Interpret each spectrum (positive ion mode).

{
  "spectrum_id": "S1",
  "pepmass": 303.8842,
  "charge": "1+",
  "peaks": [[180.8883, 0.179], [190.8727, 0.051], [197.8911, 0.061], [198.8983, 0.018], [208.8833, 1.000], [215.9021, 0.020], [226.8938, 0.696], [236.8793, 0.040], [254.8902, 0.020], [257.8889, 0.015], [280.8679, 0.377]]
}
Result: Likely inorganic or metal-containing ion. Estimated probability 0.80. Eluted at 24 s.

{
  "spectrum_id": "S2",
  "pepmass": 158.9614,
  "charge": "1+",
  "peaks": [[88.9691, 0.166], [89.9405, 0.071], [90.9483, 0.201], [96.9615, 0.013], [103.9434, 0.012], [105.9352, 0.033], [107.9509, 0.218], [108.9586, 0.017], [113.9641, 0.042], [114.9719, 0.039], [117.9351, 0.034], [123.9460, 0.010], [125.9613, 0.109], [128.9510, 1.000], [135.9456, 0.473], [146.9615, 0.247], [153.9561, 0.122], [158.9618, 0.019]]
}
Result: Likely inorganic or metal-containing ion. Estimated probability 0.80. Eluted at 25 s.

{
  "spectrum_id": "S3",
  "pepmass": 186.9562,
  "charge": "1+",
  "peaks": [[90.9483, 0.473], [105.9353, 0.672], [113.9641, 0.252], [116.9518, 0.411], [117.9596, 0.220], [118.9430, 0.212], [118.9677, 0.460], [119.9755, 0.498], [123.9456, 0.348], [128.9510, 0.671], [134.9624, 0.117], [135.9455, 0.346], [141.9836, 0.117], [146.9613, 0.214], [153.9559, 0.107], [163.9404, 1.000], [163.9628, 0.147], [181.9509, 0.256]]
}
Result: Likely inorganic or metal-containing ion. Estimated probability 0.80. Eluted at 30 s.

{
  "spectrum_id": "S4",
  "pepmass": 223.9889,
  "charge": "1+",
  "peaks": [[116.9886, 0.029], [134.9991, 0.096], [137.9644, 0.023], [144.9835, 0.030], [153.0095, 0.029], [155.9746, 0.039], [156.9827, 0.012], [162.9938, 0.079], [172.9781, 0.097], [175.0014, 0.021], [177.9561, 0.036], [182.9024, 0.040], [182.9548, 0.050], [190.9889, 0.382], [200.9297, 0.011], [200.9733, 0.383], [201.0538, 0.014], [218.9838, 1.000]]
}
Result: Likely metal adduct ion. Estimated probability 0.58. Eluted at 31 s.

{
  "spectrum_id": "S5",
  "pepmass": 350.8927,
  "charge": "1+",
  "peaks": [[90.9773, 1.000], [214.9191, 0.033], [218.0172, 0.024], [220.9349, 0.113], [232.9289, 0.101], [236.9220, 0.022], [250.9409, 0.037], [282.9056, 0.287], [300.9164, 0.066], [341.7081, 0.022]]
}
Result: Likely inorganic or metal-containing ion. Estimated probability 0.80. Eluted at 32 s.

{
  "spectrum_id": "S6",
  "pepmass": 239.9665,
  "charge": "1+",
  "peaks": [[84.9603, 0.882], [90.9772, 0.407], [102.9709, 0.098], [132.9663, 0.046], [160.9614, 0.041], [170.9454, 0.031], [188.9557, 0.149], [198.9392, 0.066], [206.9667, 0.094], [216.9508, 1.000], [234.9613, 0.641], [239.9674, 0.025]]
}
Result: Likely inorganic or metal-containing ion. Estimated probability 0.80. Eluted at 32 s.

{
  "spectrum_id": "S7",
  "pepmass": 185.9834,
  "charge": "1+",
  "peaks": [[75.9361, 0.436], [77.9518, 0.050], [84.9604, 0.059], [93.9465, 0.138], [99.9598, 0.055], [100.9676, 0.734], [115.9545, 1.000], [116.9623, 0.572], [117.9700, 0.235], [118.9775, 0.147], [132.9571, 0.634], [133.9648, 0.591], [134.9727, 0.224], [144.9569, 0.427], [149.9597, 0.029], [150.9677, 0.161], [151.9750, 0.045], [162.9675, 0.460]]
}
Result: Likely inorganic or metal-containing ion. Estimated probability 0.80. Eluted at 33 s.

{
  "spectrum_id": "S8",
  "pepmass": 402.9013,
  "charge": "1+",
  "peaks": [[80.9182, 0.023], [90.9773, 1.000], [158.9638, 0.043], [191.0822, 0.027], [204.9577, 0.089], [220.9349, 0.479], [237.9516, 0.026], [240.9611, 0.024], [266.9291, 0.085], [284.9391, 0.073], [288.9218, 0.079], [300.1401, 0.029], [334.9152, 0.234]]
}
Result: Likely inorganic or metal-containing ion. Estimated probability 0.80. Eluted at 33 s.

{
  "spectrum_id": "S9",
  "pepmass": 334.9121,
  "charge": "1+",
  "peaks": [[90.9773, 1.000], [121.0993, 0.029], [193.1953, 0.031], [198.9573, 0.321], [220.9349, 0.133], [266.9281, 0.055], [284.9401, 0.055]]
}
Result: Likely inorganic or metal-containing ion. Estimated probability 0.80. Eluted at 33 s.

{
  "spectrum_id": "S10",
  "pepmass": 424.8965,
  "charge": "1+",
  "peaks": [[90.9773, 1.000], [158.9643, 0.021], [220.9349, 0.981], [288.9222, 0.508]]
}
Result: Likely inorganic or metal-containing ion. A better scan would help confirm this. Estimated probability 0.78. Eluted at 34 s.

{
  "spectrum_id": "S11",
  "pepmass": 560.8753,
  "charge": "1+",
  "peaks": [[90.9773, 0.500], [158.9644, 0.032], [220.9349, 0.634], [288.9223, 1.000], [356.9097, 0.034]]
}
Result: Likely inorganic or metal-containing ion. Estimated probability 0.80. Eluted at 34 s.

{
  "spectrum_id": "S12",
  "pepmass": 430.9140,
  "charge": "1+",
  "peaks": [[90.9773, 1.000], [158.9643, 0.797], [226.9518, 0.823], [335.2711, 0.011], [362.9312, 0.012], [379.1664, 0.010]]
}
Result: Reads as salt cluster ion (C6H6O12Na7+). Estimated probability 0.84. Eluted at 34 s.

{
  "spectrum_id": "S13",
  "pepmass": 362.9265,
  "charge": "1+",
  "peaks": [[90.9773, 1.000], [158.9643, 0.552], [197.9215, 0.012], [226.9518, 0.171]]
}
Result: Reads as salt cluster ion (C5H5O10Na6+). Estimated probability 0.94. Eluted at 35 s.

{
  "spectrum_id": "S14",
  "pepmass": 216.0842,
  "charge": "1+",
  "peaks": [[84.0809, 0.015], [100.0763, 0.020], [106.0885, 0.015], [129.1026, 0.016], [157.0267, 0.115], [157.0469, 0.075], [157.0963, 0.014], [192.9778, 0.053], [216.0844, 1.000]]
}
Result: Best ion formula, uncertain: C7H15NNaO5+. This ion alone may not settle the call. Eluted at 35 s.

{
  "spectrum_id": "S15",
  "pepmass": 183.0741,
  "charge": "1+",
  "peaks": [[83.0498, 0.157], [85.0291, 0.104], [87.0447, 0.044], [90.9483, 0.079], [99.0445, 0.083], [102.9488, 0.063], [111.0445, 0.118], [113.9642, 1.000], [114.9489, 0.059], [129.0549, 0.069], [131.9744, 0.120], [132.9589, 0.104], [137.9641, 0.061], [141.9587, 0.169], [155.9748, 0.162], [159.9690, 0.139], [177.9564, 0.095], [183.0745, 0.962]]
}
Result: By mass alone: 85.0291 C4H5O2+, 83.0498 C5H7O+. Eluted at 36 s.

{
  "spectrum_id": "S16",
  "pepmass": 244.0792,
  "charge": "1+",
  "peaks": [[84.0814, 0.010, "C5H10N+ (loss of C3H5NaO6)"], [97.0289, 0.018, "C5H5O2+ (loss of C3H10NNaO4)"], [100.0763, 0.044, "C5H10NO+ (loss of C3H5NaO5)"], [112.0510, 0.074], [112.0760, 0.028, "C6H10NO+ (loss of C2H5NaO5)"], [124.0374, 0.010, "C4H7NNaO2+ (loss of C4H8O4)"], [124.0764, 0.010, "C7H10NO+ (loss of CH5NaO5)"], [143.0318, 0.016, "C4H8NaO4+ (loss of C4H7NO2)"], [148.0376, 0.014], [164.0708, 0.014], [181.1108, 0.010], [186.9688, 0.011], [196.0975, 0.018], [203.0529, 0.084, "C6H12NaO6+ (loss of C2H3N)"], [208.0972, 0.120], [226.0688, 0.154, "C8H13NNaO5+ (loss of H2O)"], [226.1050, 0.052], [244.0795, 1.000, "C8H15NNaO6+ precursor"]]
}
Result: C8H15NNaO6+; most likely C8H15NO6 as [M+Na]+. No structure assigned. Estimated probability 0.73. Eluted at 36 s.

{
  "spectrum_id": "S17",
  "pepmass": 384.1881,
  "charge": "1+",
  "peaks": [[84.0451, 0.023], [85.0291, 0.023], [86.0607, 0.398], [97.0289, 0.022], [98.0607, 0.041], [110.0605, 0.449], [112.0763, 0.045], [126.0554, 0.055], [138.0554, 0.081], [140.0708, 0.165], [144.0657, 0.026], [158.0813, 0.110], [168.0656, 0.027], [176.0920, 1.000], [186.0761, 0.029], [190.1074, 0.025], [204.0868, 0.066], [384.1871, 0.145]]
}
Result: By mass alone: 86.0607 C4H8NO+. Ranked ion formulas (unconfirmed): C15H30NO10+ (score 0.33, explains 100%). Eluted at 37 s.

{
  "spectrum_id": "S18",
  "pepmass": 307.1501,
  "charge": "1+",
  "peaks": [[84.0451, 0.148, "C4H6NO+"], [98.0607, 0.136, "C5H8NO+"], [109.0769, 0.163, "C6H9N2+ (loss of C6H14O7)"], [110.0605, 0.203, "C6H8NO+ (loss of C6H15NO6)"], [126.0554, 0.244, "C6H8NO2+ (loss of C6H15NO5)"], [138.0551, 0.135, "C7H8NO2+ (loss of C5H15NO5)"], [167.0819, 0.139, "C8H11N2O2+ (loss of C4H12O5)"], [177.1026, 0.134, "C10H13N2O+ (loss of C2H10O6)"], [193.0974, 0.177, "C10H13N2O2+ (loss of C2H10O5)"], [229.1180, 0.202], [235.1081, 0.172, "C12H15N2O3+ (loss of H8O4)"], [239.1029, 0.131, "C11H15N2O4+ (loss of CH8O3)"], [253.1192, 0.165, "C12H17N2O4+ (loss of 3 H2O)"], [257.1145, 0.206, "C11H17N2O5+ (loss of CH6O2)"], [271.1297, 0.203, "C12H19N2O5+ (loss of 2 H2O)"], [275.1245, 0.237, "C11H19N2O6+ (loss of CH4O)"], [289.1401, 0.370, "C12H21N2O6+ (loss of H2O)"], [307.1512, 1.000, "C12H23N2O7+ precursor"]]
}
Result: Best ion formula, uncertain: C12H23N2O7+. Estimated probability 0.81. Eluted at 38 s.

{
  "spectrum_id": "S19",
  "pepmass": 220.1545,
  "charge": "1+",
  "peaks": [[83.0499, 0.108, "C5H7O+ (loss of C5H15NO3)"], [85.0291, 0.053, "C4H5O2+ (loss of C6H17NO2)"], [99.0446, 0.054, "C5H7O2+ (loss of C5H15NO2)"], [101.0603, 0.064, "C5H9O2+ (loss of C5H13NO2)"], [112.0399, 0.022, "C5H6NO2+ (loss of C5H16O2)"], [114.0554, 0.038, "C5H8NO2+ (loss of C5H14O2)"], [115.0758, 0.017, "C6H11O2+ (loss of C4H11NO2)"], [132.0657, 0.038, "C5H10NO3+ (loss of C5H12O)"], [142.0501, 0.062], [148.0614, 0.024, "C5H10NO4+ (loss of C5H12)"], [150.0764, 0.026, "C5H12NO4+ (loss of C5H10)"], [160.0614, 0.047], [178.0711, 0.047], [188.1270, 0.025], [202.0713, 0.019], [202.1090, 0.043], [202.1446, 0.020, "C10H20NO3+ (loss of H2O)"], [220.1545, 1.000, "C10H22NO4+ precursor"]]
}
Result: C10H22NO4+; most likely C10H21NO4 as [M+H]+. No structure assigned. Estimated probability 0.71. Eluted at 39 s.

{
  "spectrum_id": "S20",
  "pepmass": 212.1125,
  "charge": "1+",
  "peaks": [[81.0340, 0.025], [85.0291, 1.000, "C4H5O2+ (loss of C3H13NO4)"], [87.0446, 0.040], [91.0396, 0.378, "C3H7O3+ (loss of C4H11NO3)"], [97.0290, 0.286, "C5H5O2+ (loss of C2H13NO4)"], [99.0445, 0.084, "C5H7O2+ (loss of C2H11NO4)"], [103.0395, 0.019], [109.0288, 0.042, "C6H5O2+ (loss of CH13NO4)"], [115.0391, 0.023], [115.0868, 0.021], [127.0393, 0.515, "C6H7O3+ (loss of CH11NO3)"], [145.0497, 0.599, "C6H9O4+ (loss of CH9NO2)"], [152.0704, 0.039], [152.0822, 0.026], [153.0663, 0.020], [159.0652, 0.027], [163.0603, 0.453, "C6H11O5+ (loss of CH7NO)"], [194.0803, 0.018]]
}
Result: [M+NH4]+ of C7H14O6; a weak lead is Methyl beta-galactoside, COC1OC(CO)C(O)C(O)C1O or something close to it. Class: Organooxygen compounds. Estimated probability 0.51. Eluted at 39 s.
Possible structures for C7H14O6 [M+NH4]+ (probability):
- Methyl beta-galactoside, COC1OC(CO)C(O)C(O)C1O (0.51)
- 1-(5-hydroxy-4-methoxy-1,3-dioxan-2-yl)ethane-1,2-diol, COC1OC(C(O)CO)OCC1O (0.11)
- none of these (0.38)

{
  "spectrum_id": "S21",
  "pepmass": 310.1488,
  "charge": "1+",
  "peaks": [[84.0449, 0.101, "C4H6NO+"], [87.0449, 0.118, "C4H7O2+"], [97.0291, 0.086, "C5H5O2+"], [98.0607, 0.111, "C5H8NO+"], [99.0447, 0.091, "C5H7O2+"], [111.0444, 0.096, "C6H7O2+ (loss of C6H17NO6)"], [116.0706, 0.520, "C5H10NO2+ (loss of C7H14O6)"], [126.0552, 0.098, "C6H8NO2+ (loss of C6H16O6)"], [130.0868, 0.142, "C6H12NO2+ (loss of C6H12O6)"], [138.0556, 0.193, "C7H8NO2+ (loss of C5H16O6)"], [146.0814, 0.172, "C6H12NO3+ (loss of C6H12O5)"], [162.0770, 0.098, "C6H12NO4+ (loss of C6H12O4)"], [168.0664, 0.088, "C8H10NO3+ (loss of C4H14O5)"], [242.1028, 0.091, "C11H16NO5+ (loss of CH8O3)"], [260.1145, 0.206, "C11H18NO6+ (loss of CH6O2)"], [278.1235, 1.000, "C11H20NO7+ (loss of CH4O)"], [292.1389, 0.088, "C12H22NO7+ (loss of H2O)"], [310.1512, 0.468, "C12H24NO8+ precursor"]]
}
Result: Best ion formula, uncertain: C12H24NO8+. Estimated probability 0.72. Eluted at 40 s.

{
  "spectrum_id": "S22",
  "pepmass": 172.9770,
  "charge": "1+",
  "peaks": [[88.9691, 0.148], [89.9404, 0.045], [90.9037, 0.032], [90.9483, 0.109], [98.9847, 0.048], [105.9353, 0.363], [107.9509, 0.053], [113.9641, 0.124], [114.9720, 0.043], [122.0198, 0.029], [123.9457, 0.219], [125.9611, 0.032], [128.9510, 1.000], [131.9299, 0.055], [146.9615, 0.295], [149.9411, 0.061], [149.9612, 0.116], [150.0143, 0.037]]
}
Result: Likely inorganic or metal-containing ion. Estimated probability 0.80. Eluted at 42 s.

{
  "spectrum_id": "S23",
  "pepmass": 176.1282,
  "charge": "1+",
  "peaks": [[82.0658, 0.060, "C5H8N+ (loss of C3H10O3)"], [86.0608, 0.056, "C4H8NO+ (loss of C4H10O2)"], [97.0081, 0.020], [98.0607, 0.046, "C5H8NO+ (loss of C3H10O2)"], [100.0763, 0.148, "C5H10NO+ (loss of C3H8O2)"], [102.0556, 0.034], [106.9925, 0.050], [116.0711, 0.049, "C5H10NO2+ (loss of C3H8O)"], [118.0867, 1.000, "C5H12NO2+ (loss of C3H6O)"], [125.0028, 0.059], [126.0916, 0.041, "C7H12NO+ (loss of CH6O2)"], [128.0343, 0.017], [130.0866, 0.035], [141.0182, 0.017], [144.1021, 0.300, "C7H14NO2+ (loss of CH4O)"], [152.9387, 0.020], [158.0812, 0.025], [176.1283, 0.057, "C8H18NO3+ precursor"]]
}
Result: C8H18NO3+; most likely C8H17NO3 as [M+H]+. No structure assigned. Estimated probability 0.76. Eluted at 43 s.

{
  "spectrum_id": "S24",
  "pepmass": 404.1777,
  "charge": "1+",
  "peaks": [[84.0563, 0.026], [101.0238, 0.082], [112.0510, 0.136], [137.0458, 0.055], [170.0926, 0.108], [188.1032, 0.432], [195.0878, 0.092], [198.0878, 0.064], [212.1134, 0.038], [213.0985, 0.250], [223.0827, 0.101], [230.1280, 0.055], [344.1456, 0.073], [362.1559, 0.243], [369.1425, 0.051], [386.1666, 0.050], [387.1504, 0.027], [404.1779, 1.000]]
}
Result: Neutral losses: H2O + NH3 to 369.1425. Ranked ion formulas (unconfirmed): C15H26N5O8+ (score 0.65, explains 93%). The first would be C15H25N5O8 as [M+H]+. If C15H26N5O8+: peaks explained: 369.1425 C15H21N4O7+, 362.1559 C14H24N3O8+, 344.1456 C14H22N3O7+, 212.1134 C7H18NO6+, 198.0878 C8H12N3O3+, 188.1032 C7H14N3O3+, 170.0926 C7H12N3O2+, 112.0510 C4H6N3O+, 101.0238 C4H5O3+, 84.0563 C3H6N3+. Eluted at 44 s.

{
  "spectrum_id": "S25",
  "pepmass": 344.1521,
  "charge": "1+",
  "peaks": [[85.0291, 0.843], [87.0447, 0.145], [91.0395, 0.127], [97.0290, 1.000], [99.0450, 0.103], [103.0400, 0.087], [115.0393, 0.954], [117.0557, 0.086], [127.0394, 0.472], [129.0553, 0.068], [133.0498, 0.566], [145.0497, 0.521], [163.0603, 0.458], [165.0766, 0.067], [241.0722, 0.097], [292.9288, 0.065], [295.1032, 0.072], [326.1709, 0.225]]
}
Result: By mass alone: 129.0553 C6H9O3+, 117.0557 C5H9O3+, 115.0393 C5H7O3+, 103.0400 C4H7O3+, 99.0450 C5H7O2+, 97.0290 C5H5O2+, 91.0395 C3H7O3+, 87.0447 C4H7O2+, 85.0291 C4H5O2+. Ranked ion formulas (unconfirmed): C16H26NO5S+ (score 0.24, explains 84%). Eluted at 47 s.

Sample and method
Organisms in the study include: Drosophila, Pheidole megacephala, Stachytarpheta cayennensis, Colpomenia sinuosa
Acquired on: Q Exactive
Material: seawater dissolved organic matter
Latitude and longitude as deposited: 21.64 N, 158.06 W
Method: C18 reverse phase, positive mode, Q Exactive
Extract: methanol (100%)
Dataset: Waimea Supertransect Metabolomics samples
